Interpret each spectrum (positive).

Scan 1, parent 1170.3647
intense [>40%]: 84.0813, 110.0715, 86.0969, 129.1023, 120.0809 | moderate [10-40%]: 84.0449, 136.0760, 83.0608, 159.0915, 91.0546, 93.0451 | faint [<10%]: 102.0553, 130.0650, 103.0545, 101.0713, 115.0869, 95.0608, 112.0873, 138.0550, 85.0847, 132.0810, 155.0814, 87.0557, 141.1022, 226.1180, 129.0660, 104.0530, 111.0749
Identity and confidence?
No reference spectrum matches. No formula scored well. Fragments with one fitting formula: 159.0915 C10H11N2+, 136.0760 C8H10NO+, 132.0810 C9H10N+, 130.0650 C9H8N+, 120.0809 C8H10N+, 115.0869 C5H11N2O+, 110.0715 C5H8N3+, 103.0545 C8H7+, 102.0553 C4H8NO2+, 101.0713 C4H9N2O+, 95.0608 C5H7N2+, 93.0451 C5H5N2+, 91.0546 C7H7+, 87.0557 C3H7N2O+, 86.0969 C5H12N+, 84.0813 C5H10N+, 84.0449 C4H6NO+, 83.0608 C4H7N2+. Possible markers: 136.0760 (tyrosine immonium), 120.0809 (phenylalanine immonium), 110.0715 (histidine immonium). It comes off at 153 s.

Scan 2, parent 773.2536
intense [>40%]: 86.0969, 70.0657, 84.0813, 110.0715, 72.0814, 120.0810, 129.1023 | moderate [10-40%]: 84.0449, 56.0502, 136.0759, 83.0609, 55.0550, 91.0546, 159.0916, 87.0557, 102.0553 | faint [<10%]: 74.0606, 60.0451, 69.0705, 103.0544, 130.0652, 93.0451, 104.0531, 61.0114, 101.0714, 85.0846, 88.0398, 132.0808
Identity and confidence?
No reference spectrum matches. No formula scored well. Fragments with one fitting formula: 159.0916 C10H11N2+, 132.0808 C9H10N+, 130.0652 C9H8N+, 120.0810 C8H10N+, 110.0715 C5H8N3+, 103.0544 C8H7+, 102.0553 C4H8NO2+, 101.0714 C4H9N2O+, 93.0451 C5H5N2+, 91.0546 C7H7+, 88.0398 C3H6NO2+, 87.0557 C3H7N2O+, 86.0969 C5H12N+, 84.0813 C5H10N+, 84.0449 C4H6NO+, 83.0609 C4H7N2+, 74.0606 C3H8NO+, 72.0814 C4H10N+, 70.0657 C4H8N+, 69.0705 C5H9+, 60.0451 C2H6NO+, 56.0502 C3H6N+, 55.0550 C4H7+. Possible markers: 120.0810 (phenylalanine immonium), 110.0715 (histidine immonium), 84.0813 (lysine or pipecolate immonium). It comes off at 154 s.

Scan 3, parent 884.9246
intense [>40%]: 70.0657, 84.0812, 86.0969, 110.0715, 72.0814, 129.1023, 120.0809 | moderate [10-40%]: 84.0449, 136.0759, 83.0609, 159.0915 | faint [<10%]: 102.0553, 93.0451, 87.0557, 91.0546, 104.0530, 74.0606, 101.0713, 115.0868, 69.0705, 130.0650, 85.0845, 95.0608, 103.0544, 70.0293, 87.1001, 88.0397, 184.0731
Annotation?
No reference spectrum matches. No formula scored well. Fragments with one fitting formula: 159.0915 C10H11N2+, 130.0650 C9H8N+, 120.0809 C8H10N+, 115.0868 C5H11N2O+, 110.0715 C5H8N3+, 103.0544 C8H7+, 102.0553 C4H8NO2+, 101.0713 C4H9N2O+, 95.0608 C5H7N2+, 93.0451 C5H5N2+, 91.0546 C7H7+, 87.0557 C3H7N2O+, 86.0969 C5H12N+, 84.0812 C5H10N+, 84.0449 C4H6NO+, 83.0609 C4H7N2+, 74.0606 C3H8NO+, 72.0814 C4H10N+, 70.0657 C4H8N+, 69.0705 C5H9+. Possible markers: 120.0809 (phenylalanine immonium), 110.0715 (histidine immonium), 84.0812 (lysine or pipecolate immonium). It comes off at 156 s.

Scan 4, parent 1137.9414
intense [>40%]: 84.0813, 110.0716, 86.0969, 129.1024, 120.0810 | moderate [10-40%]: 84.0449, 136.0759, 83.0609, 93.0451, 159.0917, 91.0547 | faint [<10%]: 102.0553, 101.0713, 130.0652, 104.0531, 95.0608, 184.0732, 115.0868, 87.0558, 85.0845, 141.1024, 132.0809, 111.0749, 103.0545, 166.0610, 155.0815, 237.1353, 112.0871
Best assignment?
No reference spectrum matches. No formula scored well. Fragments with one fitting formula: 159.0917 C10H11N2+, 132.0809 C9H10N+, 130.0652 C9H8N+, 120.0810 C8H10N+, 115.0868 C5H11N2O+, 110.0716 C5H8N3+, 103.0545 C8H7+, 102.0553 C4H8NO2+, 101.0713 C4H9N2O+, 95.0608 C5H7N2+, 93.0451 C5H5N2+, 91.0547 C7H7+, 87.0558 C3H7N2O+, 86.0969 C5H12N+, 84.0813 C5H10N+, 84.0449 C4H6NO+, 83.0609 C4H7N2+. Possible markers: 120.0810 (phenylalanine immonium), 110.0716 (histidine immonium), 84.0813 (lysine or pipecolate immonium). It comes off at 156 s.

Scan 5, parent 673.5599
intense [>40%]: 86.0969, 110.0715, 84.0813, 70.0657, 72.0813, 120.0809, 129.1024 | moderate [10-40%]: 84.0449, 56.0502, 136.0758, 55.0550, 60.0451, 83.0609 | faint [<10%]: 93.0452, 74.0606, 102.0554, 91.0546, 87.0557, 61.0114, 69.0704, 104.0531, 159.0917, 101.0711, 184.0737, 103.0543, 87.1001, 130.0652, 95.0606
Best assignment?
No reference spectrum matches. No formula scored well. Fragments with one fitting formula: 159.0917 C10H11N2+, 130.0652 C9H8N+, 120.0809 C8H10N+, 110.0715 C5H8N3+, 103.0543 C8H7+, 102.0554 C4H8NO2+, 101.0711 C4H9N2O+, 93.0452 C5H5N2+, 91.0546 C7H7+, 87.0557 C3H7N2O+, 86.0969 C5H12N+, 84.0813 C5H10N+, 84.0449 C4H6NO+, 83.0609 C4H7N2+, 74.0606 C3H8NO+, 72.0813 C4H10N+, 70.0657 C4H8N+, 69.0704 C5H9+, 60.0451 C2H6NO+, 56.0502 C3H6N+, 55.0550 C4H7+. Possible markers: 120.0809 (phenylalanine immonium), 110.0715 (histidine immonium), 84.0813 (lysine or pipecolate immonium). It comes off at 157 s.

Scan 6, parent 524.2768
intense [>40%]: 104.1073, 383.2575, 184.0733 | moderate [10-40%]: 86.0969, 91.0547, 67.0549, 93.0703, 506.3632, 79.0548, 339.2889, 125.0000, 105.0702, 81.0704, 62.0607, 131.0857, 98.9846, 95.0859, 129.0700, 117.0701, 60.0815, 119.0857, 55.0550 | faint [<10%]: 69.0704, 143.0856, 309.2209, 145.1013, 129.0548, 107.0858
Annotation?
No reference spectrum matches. Formula candidates: C27H43NO7P+ 0.61. The first would be C27H42NO7P as [M+H]+. If C27H43NO7P+: peaks explained: 339.2889 C21H39O3+, 184.0733 C5H15NO4P+, 145.1013 C11H13+, 143.0856 C11H11+, 131.0857 C10H11+, 129.0700 C10H9+, 129.0548 C6H9O3+, 125.0000 C2H6O4P+, 119.0857 C9H11+, 117.0701 C9H9+, 107.0858 C8H11+, 105.0702 C8H9+, 104.1073 C5H14NO+, 98.9846 H4O4P+, 95.0859 C7H11+, 93.0703 C7H9+, 91.0547 C7H7+, 86.0969 C5H12N+, 81.0704 C6H9+, 79.0548 C6H7+, 69.0704 C5H9+, 67.0549 C5H7+, 62.0607 C2H8NO+, 60.0815 C3H10N+, 55.0550 C4H7+. It comes off at 162 s.

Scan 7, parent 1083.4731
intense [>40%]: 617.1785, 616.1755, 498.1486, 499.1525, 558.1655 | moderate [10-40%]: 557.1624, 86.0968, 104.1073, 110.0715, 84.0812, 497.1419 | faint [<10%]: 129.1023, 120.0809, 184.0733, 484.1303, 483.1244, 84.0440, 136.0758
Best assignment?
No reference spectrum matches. No formula scored well. Fragments with one fitting formula: 120.0809 C8H10N+, 110.0715 C5H8N3+, 104.1073 C5H14NO+, 86.0968 C5H12N+, 84.0812 C5H10N+. Possible markers: 110.0715 (histidine immonium), 104.1073 (choline), 84.0812 (lysine or pipecolate immonium). It comes off at 169 s.

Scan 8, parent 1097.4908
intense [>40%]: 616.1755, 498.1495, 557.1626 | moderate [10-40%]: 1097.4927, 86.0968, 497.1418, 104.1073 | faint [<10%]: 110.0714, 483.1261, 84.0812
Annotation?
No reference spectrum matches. No formula scored well. Fragments with one fitting formula: 110.0714 C5H8N3+, 104.1073 C5H14NO+, 86.0968 C5H12N+, 84.0812 C5H10N+. It comes off at 170 s.

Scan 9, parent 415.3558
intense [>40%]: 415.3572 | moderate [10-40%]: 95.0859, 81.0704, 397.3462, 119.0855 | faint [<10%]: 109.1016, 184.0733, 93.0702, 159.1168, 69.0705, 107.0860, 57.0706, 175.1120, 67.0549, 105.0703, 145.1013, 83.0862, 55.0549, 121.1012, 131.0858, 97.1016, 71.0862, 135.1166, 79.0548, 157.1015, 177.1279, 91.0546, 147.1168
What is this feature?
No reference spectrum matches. No formula scored well. Precursor loses H2O to 397.3462. Fragments with one fitting formula: 159.1168 C12H15+, 157.1015 C12H13+, 147.1168 C11H15+, 145.1013 C11H13+, 135.1166 C10H15+, 131.0858 C10H11+, 121.1012 C9H13+, 119.0855 C9H11+, 109.1016 C8H13+, 107.0860 C8H11+, 105.0703 C8H9+, 97.1016 C7H13+, 95.0859 C7H11+, 93.0702 C7H9+, 91.0546 C7H7+, 83.0862 C6H11+, 81.0704 C6H9+, 79.0548 C6H7+, 71.0862 C5H11+, 69.0705 C5H9+, 67.0549 C5H7+, 57.0706 C4H9+, 55.0549 C4H7+. Possible markers: 91.0546 (benzyl or tropylium). It comes off at 209 s.

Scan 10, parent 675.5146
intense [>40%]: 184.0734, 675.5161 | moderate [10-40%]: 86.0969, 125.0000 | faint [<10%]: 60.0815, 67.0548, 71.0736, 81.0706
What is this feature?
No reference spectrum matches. No formula scored well. Fragments with one fitting formula: 86.0969 C5H12N+, 60.0815 C3H10N+. It comes off at 229 s.

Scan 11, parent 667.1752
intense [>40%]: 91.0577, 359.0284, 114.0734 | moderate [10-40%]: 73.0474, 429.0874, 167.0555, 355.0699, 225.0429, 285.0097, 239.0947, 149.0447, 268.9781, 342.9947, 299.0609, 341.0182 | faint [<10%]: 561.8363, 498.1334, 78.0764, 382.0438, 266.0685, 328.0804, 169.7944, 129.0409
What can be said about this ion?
Likely siloxane background ion. It comes off at 286 s.

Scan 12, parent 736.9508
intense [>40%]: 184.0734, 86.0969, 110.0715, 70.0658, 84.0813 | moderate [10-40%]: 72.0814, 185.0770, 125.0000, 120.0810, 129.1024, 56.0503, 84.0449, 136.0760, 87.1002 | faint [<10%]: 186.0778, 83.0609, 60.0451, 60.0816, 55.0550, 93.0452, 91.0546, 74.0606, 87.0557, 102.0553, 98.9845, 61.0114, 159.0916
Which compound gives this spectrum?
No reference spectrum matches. No formula scored well. Fragments with one fitting formula: 136.0760 C8H10NO+, 120.0810 C8H10N+, 110.0715 C5H8N3+, 93.0452 C5H5N2+, 91.0546 C7H7+, 86.0969 C5H12N+, 84.0813 C5H10N+, 84.0449 C4H6NO+, 83.0609 C4H7N2+, 72.0814 C4H10N+, 70.0658 C4H8N+, 60.0816 C3H10N+, 60.0451 C2H6NO+, 56.0503 C3H6N+, 55.0550 C4H7+. Possible markers: 120.0810 (phenylalanine immonium), 110.0715 (histidine immonium), 84.0813 (lysine or pipecolate immonium). It comes off at 345 s.

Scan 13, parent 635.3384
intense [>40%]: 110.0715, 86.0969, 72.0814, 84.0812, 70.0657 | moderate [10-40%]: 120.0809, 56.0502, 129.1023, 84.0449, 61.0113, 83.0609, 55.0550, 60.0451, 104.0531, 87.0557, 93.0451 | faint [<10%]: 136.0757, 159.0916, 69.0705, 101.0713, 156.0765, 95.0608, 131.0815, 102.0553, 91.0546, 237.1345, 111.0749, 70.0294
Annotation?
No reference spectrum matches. No formula scored well. Fragments with one fitting formula: 159.0916 C10H11N2+, 156.0765 C6H10N3O2+, 131.0815 C5H11N2O2+, 120.0809 C8H10N+, 110.0715 C5H8N3+, 102.0553 C4H8NO2+, 101.0713 C4H9N2O+, 95.0608 C5H7N2+, 93.0451 C5H5N2+, 91.0546 C7H7+, 87.0557 C3H7N2O+, 86.0969 C5H12N+, 84.0812 C5H10N+, 84.0449 C4H6NO+, 83.0609 C4H7N2+, 72.0814 C4H10N+, 70.0657 C4H8N+, 70.0294 C3H4NO+, 69.0705 C5H9+, 60.0451 C2H6NO+, 56.0502 C3H6N+, 55.0550 C4H7+. Possible markers: 120.0809 (phenylalanine immonium), 110.0715 (histidine immonium), 86.0969 (leucine or isoleucine immonium). It comes off at 346 s.

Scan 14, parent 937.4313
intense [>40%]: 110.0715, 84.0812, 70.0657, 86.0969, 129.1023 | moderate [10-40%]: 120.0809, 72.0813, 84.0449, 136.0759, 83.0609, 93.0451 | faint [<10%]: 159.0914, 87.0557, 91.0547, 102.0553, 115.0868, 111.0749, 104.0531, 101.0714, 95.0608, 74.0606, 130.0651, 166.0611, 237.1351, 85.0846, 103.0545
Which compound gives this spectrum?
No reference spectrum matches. No formula scored well. Fragments with one fitting formula: 159.0914 C10H11N2+, 120.0809 C8H10N+, 115.0868 C5H11N2O+, 110.0715 C5H8N3+, 102.0553 C4H8NO2+, 101.0714 C4H9N2O+, 95.0608 C5H7N2+, 93.0451 C5H5N2+, 91.0547 C7H7+, 87.0557 C3H7N2O+, 86.0969 C5H12N+, 84.0812 C5H10N+, 84.0449 C4H6NO+, 83.0609 C4H7N2+, 74.0606 C3H8NO+, 72.0813 C4H10N+, 70.0657 C4H8N+. Possible markers: 120.0809 (phenylalanine immonium), 110.0715 (histidine immonium), 84.0812 (lysine or pipecolate immonium). It comes off at 347 s.

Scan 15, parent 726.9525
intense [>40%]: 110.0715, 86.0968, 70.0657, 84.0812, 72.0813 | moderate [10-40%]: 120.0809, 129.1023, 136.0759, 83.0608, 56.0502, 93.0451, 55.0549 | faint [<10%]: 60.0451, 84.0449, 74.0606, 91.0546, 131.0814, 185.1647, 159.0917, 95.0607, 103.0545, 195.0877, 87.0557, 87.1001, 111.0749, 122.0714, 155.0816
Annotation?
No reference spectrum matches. No formula scored well. Fragments with one fitting formula: 159.0917 C10H11N2+, 131.0814 C5H11N2O2+, 120.0809 C8H10N+, 110.0715 C5H8N3+, 103.0545 C8H7+, 95.0607 C5H7N2+, 93.0451 C5H5N2+, 91.0546 C7H7+, 87.0557 C3H7N2O+, 86.0968 C5H12N+, 84.0812 C5H10N+, 84.0449 C4H6NO+, 83.0608 C4H7N2+, 74.0606 C3H8NO+, 72.0813 C4H10N+, 70.0657 C4H8N+, 60.0451 C2H6NO+, 56.0502 C3H6N+, 55.0549 C4H7+. Possible markers: 120.0809 (phenylalanine immonium), 110.0715 (histidine immonium), 86.0968 (leucine or isoleucine immonium). It comes off at 348 s.

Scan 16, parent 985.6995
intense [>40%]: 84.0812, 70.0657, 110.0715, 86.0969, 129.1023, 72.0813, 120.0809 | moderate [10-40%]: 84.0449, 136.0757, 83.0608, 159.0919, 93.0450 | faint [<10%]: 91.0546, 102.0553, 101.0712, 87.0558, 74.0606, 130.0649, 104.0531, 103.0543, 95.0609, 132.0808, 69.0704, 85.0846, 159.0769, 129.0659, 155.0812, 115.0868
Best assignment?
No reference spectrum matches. No formula scored well. Fragments with one fitting formula: 159.0919 C10H11N2+, 132.0808 C9H10N+, 130.0649 C9H8N+, 120.0809 C8H10N+, 110.0715 C5H8N3+, 103.0543 C8H7+, 102.0553 C4H8NO2+, 101.0712 C4H9N2O+, 95.0609 C5H7N2+, 93.0450 C5H5N2+, 91.0546 C7H7+, 87.0558 C3H7N2O+, 86.0969 C5H12N+, 84.0812 C5H10N+, 84.0449 C4H6NO+, 83.0608 C4H7N2+, 74.0606 C3H8NO+, 72.0813 C4H10N+, 70.0657 C4H8N+, 69.0704 C5H9+. Possible markers: 120.0809 (phenylalanine immonium), 110.0715 (histidine immonium), 84.0812 (lysine or pipecolate immonium). It comes off at 353 s.

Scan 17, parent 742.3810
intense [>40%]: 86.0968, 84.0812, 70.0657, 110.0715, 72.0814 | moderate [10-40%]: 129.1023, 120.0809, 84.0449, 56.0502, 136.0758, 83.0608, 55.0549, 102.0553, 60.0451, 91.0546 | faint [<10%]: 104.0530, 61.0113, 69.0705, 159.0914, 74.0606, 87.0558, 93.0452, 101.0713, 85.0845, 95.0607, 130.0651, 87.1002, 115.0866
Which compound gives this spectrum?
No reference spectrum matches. No formula scored well. Fragments with one fitting formula: 159.0914 C10H11N2+, 130.0651 C9H8N+, 120.0809 C8H10N+, 115.0866 C5H11N2O+, 110.0715 C5H8N3+, 102.0553 C4H8NO2+, 101.0713 C4H9N2O+, 95.0607 C5H7N2+, 93.0452 C5H5N2+, 91.0546 C7H7+, 87.0558 C3H7N2O+, 86.0968 C5H12N+, 84.0812 C5H10N+, 84.0449 C4H6NO+, 83.0608 C4H7N2+, 74.0606 C3H8NO+, 72.0814 C4H10N+, 70.0657 C4H8N+, 69.0705 C5H9+, 60.0451 C2H6NO+, 56.0502 C3H6N+, 55.0549 C4H7+. Possible markers: 120.0809 (phenylalanine immonium), 110.0715 (histidine immonium), 84.0812 (lysine or pipecolate immonium). It comes off at 353 s.

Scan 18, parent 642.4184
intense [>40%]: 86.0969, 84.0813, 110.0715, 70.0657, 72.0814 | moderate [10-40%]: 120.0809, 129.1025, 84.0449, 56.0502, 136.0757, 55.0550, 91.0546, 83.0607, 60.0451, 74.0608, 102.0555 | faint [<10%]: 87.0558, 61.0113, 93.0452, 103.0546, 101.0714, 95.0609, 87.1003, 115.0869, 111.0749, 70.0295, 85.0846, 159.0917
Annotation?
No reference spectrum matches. No formula scored well. Fragments with one fitting formula: 159.0917 C10H11N2+, 129.1025 C6H13N2O+, 120.0809 C8H10N+, 115.0869 C5H11N2O+, 110.0715 C5H8N3+, 103.0546 C8H7+, 102.0555 C4H8NO2+, 101.0714 C4H9N2O+, 95.0609 C5H7N2+, 93.0452 C5H5N2+, 91.0546 C7H7+, 87.0558 C3H7N2O+, 86.0969 C5H12N+, 84.0813 C5H10N+, 84.0449 C4H6NO+, 83.0607 C4H7N2+, 74.0608 C3H8NO+, 72.0814 C4H10N+, 70.0657 C4H8N+, 70.0295 C3H4NO+, 60.0451 C2H6NO+, 56.0502 C3H6N+, 55.0550 C4H7+. Possible markers: 120.0809 (phenylalanine immonium), 110.0715 (histidine immonium), 86.0969 (leucine or isoleucine immonium). It comes off at 354 s.

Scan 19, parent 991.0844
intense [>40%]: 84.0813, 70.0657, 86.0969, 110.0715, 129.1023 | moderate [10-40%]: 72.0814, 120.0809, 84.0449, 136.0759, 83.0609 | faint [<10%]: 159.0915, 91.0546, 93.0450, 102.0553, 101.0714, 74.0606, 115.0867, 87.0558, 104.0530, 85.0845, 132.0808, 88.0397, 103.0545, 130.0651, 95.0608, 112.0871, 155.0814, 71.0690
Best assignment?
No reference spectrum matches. No formula scored well. Fragments with one fitting formula: 159.0915 C10H11N2+, 132.0808 C9H10N+, 120.0809 C8H10N+, 115.0867 C5H11N2O+, 110.0715 C5H8N3+, 103.0545 C8H7+, 102.0553 C4H8NO2+, 101.0714 C4H9N2O+, 93.0450 C5H5N2+, 91.0546 C7H7+, 88.0397 C3H6NO2+, 87.0558 C3H7N2O+, 86.0969 C5H12N+, 84.0813 C5H10N+, 84.0449 C4H6NO+, 83.0609 C4H7N2+, 74.0606 C3H8NO+, 72.0814 C4H10N+, 70.0657 C4H8N+. Possible markers: 120.0809 (phenylalanine immonium), 110.0715 (histidine immonium), 84.0813 (lysine or pipecolate immonium). It comes off at 355 s.

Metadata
Species: Golden Syrian hamster
Instrument: Q Exactive Plus
Health: infected with Leishmania donovani
Material: spleen
Method: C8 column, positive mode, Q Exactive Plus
Treatment: antibiotics
Study: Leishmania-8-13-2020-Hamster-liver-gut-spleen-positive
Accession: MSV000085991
